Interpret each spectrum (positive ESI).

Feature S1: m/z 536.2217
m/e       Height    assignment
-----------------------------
536.2214  100       C23H35N3NaO10+ precursor
519.1954  5         C23H32N2NaO10+ (loss of NH3)
345.1525  4
103.0769  3
89.0611   2
520.2078  2
232.0732  2
299.0647  1         C13H12N2NaO5+
133.0875  1
327.1451  1         C16H23O7+
123.0930  1         C7H11N2+
147.1029  1         C7H15O3+
188.0824  1         C10H10N3O+
Ion C23H35N3NaO10+, likely [M+Na]+ of C23H35N3O10; structure open. This ion alone may not settle the call. Retention time: 3.1 min.

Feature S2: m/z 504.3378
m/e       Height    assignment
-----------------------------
103.0757  100       C5H11O2+
147.1015  46        C7H15O3+
89.0602   23        C4H9O2+
133.0877  22
123.0934  11
504.3375  10        C22H50NO11+ precursor
167.1203  7
104.0791  6
191.1281  4         C9H19O4+
177.1121  4         C8H17O4+
148.1072  3
149.0729  3
193.1004  3
297.1954  2
87.0454   2
117.0927  2
314.1678  2
195.1257  2
Ion C22H50NO11+, likely [M+NH4]+ of C22H46O11; structure open. Class: Organooxygen compounds. Retention time: 3.1 min.
Chance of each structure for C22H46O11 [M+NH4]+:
0.27 COCCOCCOCCOCCOCCOCCOCCOCCOCCOCCOC
0.73 none of these

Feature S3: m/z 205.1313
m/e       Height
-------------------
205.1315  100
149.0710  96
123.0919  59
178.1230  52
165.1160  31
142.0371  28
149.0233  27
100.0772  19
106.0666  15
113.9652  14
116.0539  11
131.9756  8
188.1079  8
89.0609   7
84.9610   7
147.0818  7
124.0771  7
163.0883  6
The ion is C10H18N2NaO+. A better scan would help confirm this. Some main peaks are unassigned, so the spectrum may be mixed. Retention time: 3.1 min.

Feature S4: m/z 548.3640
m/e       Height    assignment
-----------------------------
103.0758  100       C5H11O2+
147.1015  38        C7H15O3+
548.3644  12        C24H54NO12+ precursor
89.0602   7         C4H9O2+
104.0791  6
133.0860  5         C6H13O3+
117.0913  3
148.1049  3
191.1276  2
177.1119  2
87.0446   1
531.3370  1
[M+NH4]+ of C24H50O12; best candidate, uncertain: COCCOCCOCCOCCOCCOCCOCCOCCOCCOCCOCCOC. Class: Organooxygen compounds. Retention time: 3.1 min.
Chance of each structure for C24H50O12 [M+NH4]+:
0.56 COCCOCCOCCOCCOCCOCCOCCOCCOCCOCCOCCOC
0.44 none of these

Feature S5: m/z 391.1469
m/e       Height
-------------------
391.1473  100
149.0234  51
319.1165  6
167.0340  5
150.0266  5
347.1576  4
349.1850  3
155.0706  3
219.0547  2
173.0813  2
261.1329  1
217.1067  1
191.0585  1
No confident formula. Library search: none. Retention time: 3.1 min.

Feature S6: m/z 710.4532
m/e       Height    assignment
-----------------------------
103.0757  100       C5H11O2+
89.0602   97        C4H9O2+
133.0860  67        C6H13O3+
147.1035  37
177.1120  23        C8H17O4+
87.0446   17        C4H7O2+
117.0914  8         C6H13O2+
104.0790  6
710.4543  6         C31H68NO16+ precursor
134.0895  6
131.0706  6         C6H11O3+
693.4395  6
90.0646   5
107.0716  3
175.0976  2
148.1068  2
161.1186  2
221.1401  1
[M+NH4]+ of C31H64O16; best candidate, uncertain: COCCOCCOCCOCCOCCOCCOCCOCCOCCOCCOCCOCCOCCOCCOCCO. Class: Organooxygen compounds. Retention time: 3.1 min.
Chance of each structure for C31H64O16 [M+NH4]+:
0.62 COCCOCCOCCOCCOCCOCCOCCOCCOCCOCCOCCOCCOCCOCCOCCO
0.38 none of these

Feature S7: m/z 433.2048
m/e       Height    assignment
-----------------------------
155.0702  100       C8H11O3+
173.0808  21        C8H13O4+
111.0443  15        C6H7O2+
217.1069  15        C10H17O5+
156.0735  11
389.1804  7         C18H29O9+ (loss of C2H4O)
83.0497   7         C5H7O+
129.0549  5         C6H9O3+
127.0754  5         C7H11O2+
277.0957  4
261.1331  3
87.0921   2
101.0601  2
174.0841  2
218.1098  2
113.0600  2
199.0962  2
390.1830  2
[M+H]+ of C20H32O10; best candidate, uncertain: 1,4,7,14,17,20-hexaoxacyclohexacosane-8,13,21,26-tetrone, O=C1CCCCC(=O)OCCOCCOC(=O)CCCCC(=O)OCCOCCO1. Class: Carboxylic acids and derivatives. Retention time: 3.1 min.
Chance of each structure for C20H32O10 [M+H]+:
0.67 1,4,7,14,17,20-hexaoxacyclohexacosane-8,13,21,26-tetrone, O=C1CCCCC(=O)OCCOCCOC(=O)CCCCC(=O)OCCOCCO1
0.33 none of these

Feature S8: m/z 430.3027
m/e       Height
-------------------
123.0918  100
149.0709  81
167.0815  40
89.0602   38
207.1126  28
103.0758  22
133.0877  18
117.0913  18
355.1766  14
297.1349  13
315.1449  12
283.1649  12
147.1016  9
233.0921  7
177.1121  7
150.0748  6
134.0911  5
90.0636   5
The ion is C19H44NO9+. A better scan would help confirm this. Some main peaks are unassigned, so the spectrum may be mixed. Retention time: 3.1 min.

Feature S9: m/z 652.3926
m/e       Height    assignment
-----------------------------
103.0758  100       C5H11O2+
147.0472  39        C6H11O2S+
147.1015  29        C7H15O3+
191.0733  21
95.0165   17        C2H7O2S+
89.0603   10        C4H9O2+
235.1037  9
104.0791  8
117.0926  7
165.0597  5
133.0875  5
87.0455   5
121.0332  4         C4H9O2S+
135.0487  4
145.0689  3
148.0507  2
115.0763  2
77.0064   2
Ion formula probably C28H62NO13S+. Retention time: 3.1 min.

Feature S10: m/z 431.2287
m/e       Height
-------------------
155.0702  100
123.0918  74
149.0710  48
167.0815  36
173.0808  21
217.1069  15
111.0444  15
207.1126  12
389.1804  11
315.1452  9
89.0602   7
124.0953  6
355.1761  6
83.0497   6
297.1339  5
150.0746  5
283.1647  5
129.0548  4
Low-mass fragments fit 123.0918 C7H11N2+, 89.0602 C4H9O2+, 83.0497 C5H7O+. Formula candidates: C22H31N4O5+, score 0.21. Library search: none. Retention time: 3.1 min.

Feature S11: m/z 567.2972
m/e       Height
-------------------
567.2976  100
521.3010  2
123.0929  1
The ion is C24H48NaO13+. This ion alone may not settle the call. Retention time: 3.1 min.

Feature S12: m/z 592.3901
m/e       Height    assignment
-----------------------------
103.0757  100       C5H11O2+
147.1015  37        C7H15O3+
592.3899  11        C26H58NO13+ precursor
89.0602   7         C4H9O2+
104.0790  6
133.0860  5         C6H13O3+
117.0912  3
148.1048  3
177.1119  2
191.1275  2
87.0446   2
[M+NH4]+ of C26H54O13; best candidate, uncertain: COCCOCCOCCOCCOCCOCCOCCOCCOCCOCCOCCOCCOC. Class: Organooxygen compounds. Retention time: 3.2 min.
Chance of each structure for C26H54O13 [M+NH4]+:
0.58 COCCOCCOCCOCCOCCOCCOCCOCCOCCOCCOCCOCCOC
0.42 none of these

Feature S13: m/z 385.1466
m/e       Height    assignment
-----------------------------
385.1467  100       C16H26NaO9+ precursor
89.0602   7         C4H9O2+
103.0757  6         C5H11O2+
133.0860  5         C6H13O3+
257.1026  2         C12H17O6+ (loss of C4H9NaO3)
259.0753  2
147.1035  2
177.1122  1         C8H17O4+
87.0446   1         C4H7O2+
152.0727  1
Ion formula probably C16H26NaO9+. This ion alone may not settle the call. Retention time: 3.2 min.

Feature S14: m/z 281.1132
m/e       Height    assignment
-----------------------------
219.0763  100       C11H11N2O3+ (loss of C2H6O2)
237.0867  41        C11H13N2O4+ (loss of C2H4O)
107.0706  35        C4H11O3+ (loss of C9H6N2O2)
89.0602   29        C4H9O2+ (loss of C9H8N2O3)
193.0971  26        C10H13N2O2+ (loss of C3H4O3)
175.0503  16        C9H7N2O2+ (loss of C4H10O3)
220.0797  16
147.0553  9         C8H7N2O+ (loss of C5H10O4)
238.0902  6
193.0639  6
149.0708  5         C8H9N2O+ (loss of C5H8O4)
181.0620  4         C8H9N2O3+ (loss of C5H8O2)
194.1005  3
121.0778  3
281.1174  3         C13H17N2O5+ precursor
236.1036  3
237.0645  2
176.0534  2
The ion is C13H17N2O5+. Class: Benzene and substituted derivatives. A better scan would help confirm this. Retention time: 3.2 min.
Chance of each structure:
0.27 Cc1ccc(NC(=O)OCCO)cc1NC(=O)OCCO as [M+H-H2O]+
0.03 C=COC(=O)Nc1cc(NC(=O)OCCO)ccc1C as [M+H]+ (in silico)
0.70 none of these

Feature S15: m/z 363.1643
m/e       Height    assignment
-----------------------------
173.0808  100       C8H13O4+ (loss of C8H14O5)
217.1069  53        C10H17O5+ (loss of C6H10O4)
155.0702  40        C8H11O3+
111.0443  22        C6H7O2+
174.0841  10
129.0547  9         C6H9O3+
101.0601  7         C5H9O2+
218.1103  6
83.0497   4
156.0735  4
199.0963  3
345.1541  3
89.0602   2
147.0651  2
259.1070  2
127.0753  2
112.0477  1
235.1173  1
[M+H]+ of C16H26O9; best candidate, uncertain: O=C(O)CCCCC(=O)OCCOCCOC(=O)CCCCC(=O)O. Class: Carboxylic acids and derivatives. Retention time: 3.2 min.
Chance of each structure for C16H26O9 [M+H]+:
0.57 O=C(O)CCCCC(=O)OCCOCCOC(=O)CCCCC(=O)O
0.43 none of these

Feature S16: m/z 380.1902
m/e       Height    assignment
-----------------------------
173.0808  100       C8H13O4+
217.1069  68        C10H17O5+ (loss of C6H13NO4)
155.0702  25        C8H11O3+
111.0443  13        C6H7O2+
345.1540  11        C16H25O8+ (loss of H2O + NH3)
174.0842  10
218.1103  9
129.0547  7         C6H9O3+
235.1173  6         C10H19O6+ (loss of C6H11NO3)
101.0601  4
199.0963  3
103.0756  3
346.1575  3
83.0498   2
156.0739  2
89.0602   2
147.0653  2
365.1712  2
[M+NH4]+ of C16H26O9, probably O=C(O)CCCCC(=O)OCCOCCOC(=O)CCCCC(=O)O. Class: Carboxylic acids and derivatives. Retention time: 3.2 min.
Chance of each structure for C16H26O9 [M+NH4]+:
0.78 O=C(O)CCCCC(=O)OCCOCCOC(=O)CCCCC(=O)O
0.22 none of these

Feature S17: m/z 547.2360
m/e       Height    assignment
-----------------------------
547.2358  100       C23H40NaO13+ precursor
103.0757  20        C5H11O2+
89.0602   13        C4H9O2+
133.0859  10        C6H13O3+
147.1015  9         C7H15O3+
177.1123  4         C8H17O4+
87.0446   2         C4H7O2+
473.2004  1
297.1949  1
191.1305  1
195.1255  1
253.1689  1
283.1787  1
131.0714  1
459.1938  1
221.1417  1
239.1520  1
193.0994  1
Ion C23H40NaO13+, likely [M+Na]+ of C23H40O13; structure open. This ion alone may not settle the call. Retention time: 3.2 min.

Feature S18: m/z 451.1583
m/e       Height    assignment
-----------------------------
451.1586  100       C21H24N4NaO6+ precursor
337.1266  3         C16H18N4NaO3+ (loss of C5H6O3)
155.0701  3         C8H11O3+
293.1368  2
407.1698  1         C20H24N4NaO4+ (loss of CO2)
331.1252  1
217.1071  1
433.2061  1
173.0815  1         C8H13O4+
259.0753  1
303.1018  1
319.1216  1
Ion formula probably C21H24N4NaO6+. This ion alone may not settle the call. Retention time: 3.2 min.

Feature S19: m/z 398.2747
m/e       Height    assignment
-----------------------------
103.0756  100       C5H11O2+
87.0445   38        C4H7O2+
147.1014  35        C7H15O3+
129.0910  27        C7H13O2+
89.0601   22        C4H9O2+
85.0653   18        C5H9O+
398.2744  14        C18H40NO8+ precursor
133.0859  14        C6H13O3+
173.1171  12        C9H17O3+
104.0789  6
117.0911  5         C6H13O2+
177.1119  4
148.1047  3
381.2478  3
130.0943  2
88.0478   2
191.1275  2
131.0703  2
[M+NH4]+ of C18H36O8; best candidate, uncertain: C=CCOCCOCCOCCOCCOCCOCCOCCOC. Class: Organooxygen compounds. Retention time: 3.2 min.
Chance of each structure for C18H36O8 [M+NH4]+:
0.69 C=CCOCCOCCOCCOCCOCCOCCOCCOC
0.31 none of these

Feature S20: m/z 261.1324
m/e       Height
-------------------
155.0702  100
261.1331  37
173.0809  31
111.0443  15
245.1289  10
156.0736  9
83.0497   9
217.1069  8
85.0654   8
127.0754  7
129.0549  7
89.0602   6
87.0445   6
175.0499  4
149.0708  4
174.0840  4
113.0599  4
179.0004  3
Likely magnesium adduct ion: MgC12H19N3O2+. Retention time: 3.2 min.

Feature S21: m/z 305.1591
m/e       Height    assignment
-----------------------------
155.0702  100       C8H11O3+ (loss of C6H14O4)
173.0808  95        C8H13O4+ (loss of C6H12O3)
99.0445   94        C5H7O2+
111.0444  20        C6H7O2+ (loss of C8H18O5)
217.1070  19        C10H17O5+ (loss of C4H8O2)
129.0548  12        C6H9O3+ (loss of C8H16O4)
87.0446   11        C4H7O2+
161.0809  11        C7H13O4+ (loss of C7H12O3)
305.1593  11        C14H25O7+ precursor
83.0498   10        C5H7O+
156.0736  9
174.0842  9
127.0756  7         C7H11O2+ (loss of C7H14O5)
89.0602   7         C4H9O2+
101.0602  6         C5H9O2+
123.0919  6
261.1331  6         C12H21O6+ (loss of C2H4O)
85.0654   6         C5H9O+
Ion formula probably C14H25O7+. Retention time: 3.2 min.

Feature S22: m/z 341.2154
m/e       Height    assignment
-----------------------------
103.0757  100       C5H11O2+
89.0602   65        C4H9O2+
133.0860  30        C6H13O3+
147.1016  27        C7H15O3+ (loss of C8H18O5)
123.0919  27
149.0708  15
177.1133  5         C8H17O4+ (loss of C7H16O4)
104.0805  5
233.0143  4
243.0744  4
90.0646   4
151.0885  4
87.0455   4
195.1154  3
134.0905  3
193.0994  3
215.0026  2
151.1244  2
[M+H]+ of C15H32O8; a weak lead is COCCOCCOCCOCCOCCOCCOCCO or something close to it. Class: Organooxygen compounds. Retention time: 3.2 min.
Chance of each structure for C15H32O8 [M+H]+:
0.49 COCCOCCOCCOCCOCCOCCOCCO
0.51 none of these

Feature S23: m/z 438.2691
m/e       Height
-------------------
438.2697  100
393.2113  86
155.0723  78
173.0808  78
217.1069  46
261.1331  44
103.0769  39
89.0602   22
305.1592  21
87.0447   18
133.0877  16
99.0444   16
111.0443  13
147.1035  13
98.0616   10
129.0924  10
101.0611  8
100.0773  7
Losses from the precursor: C2H7N to 393.2113. Low-mass fragments fit 129.0924 C7H13O2+, 89.0602 C4H9O2+, 87.0447 C4H7O2+. No confident formula. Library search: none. Retention time: 3.2 min.

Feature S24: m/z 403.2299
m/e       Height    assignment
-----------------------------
403.2301  100       C18H36NaO8+ precursor
361.1828  10        C15H30NaO8+ (loss of C3H6)
362.1866  2
Ion C18H36NaO8+, likely [M+Na]+ of C18H36O8; structure open. Class: Organooxygen compounds. This ion alone may not settle the call. Retention time: 3.2 min.

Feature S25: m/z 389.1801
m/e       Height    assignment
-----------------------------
155.0702  100       C8H11O3+
173.0808  34        C8H13O4+
389.1788  31        C18H29O9+ precursor
149.0233  20        C8H5O3+
111.0443  18        C6H7O2+
217.1069  14        C10H17O5+ (loss of C8H12O4)
156.0736  10
83.0497   9         C5H7O+
129.0548  6         C6H9O3+
345.1544  6         C16H25O8+ (loss of C2H4O)
127.0755  5         C7H11O2+
261.1329  4         C12H21O6+ (loss of C6H8O3)
101.0602  4
174.0841  3
113.0600  3
218.1102  2
167.0338  2
199.0967  2
[M+H]+ of C18H28O9; best candidate, uncertain: 1,4,7,14,17-pentaoxacyclotricosane-8,13,18,23-tetrone, O=C1CCCCC(=O)OCCOC(=O)CCCCC(=O)OCCOCCO1. Retention time: 3.3 min.
Chance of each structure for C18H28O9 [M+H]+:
0.65 1,4,7,14,17-pentaoxacyclotricosane-8,13,18,23-tetrone, O=C1CCCCC(=O)OCCOC(=O)CCCCC(=O)OCCOCCO1
0.35 none of these

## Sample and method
Source: Homo sapiens
Instrument: Q Exactive
Study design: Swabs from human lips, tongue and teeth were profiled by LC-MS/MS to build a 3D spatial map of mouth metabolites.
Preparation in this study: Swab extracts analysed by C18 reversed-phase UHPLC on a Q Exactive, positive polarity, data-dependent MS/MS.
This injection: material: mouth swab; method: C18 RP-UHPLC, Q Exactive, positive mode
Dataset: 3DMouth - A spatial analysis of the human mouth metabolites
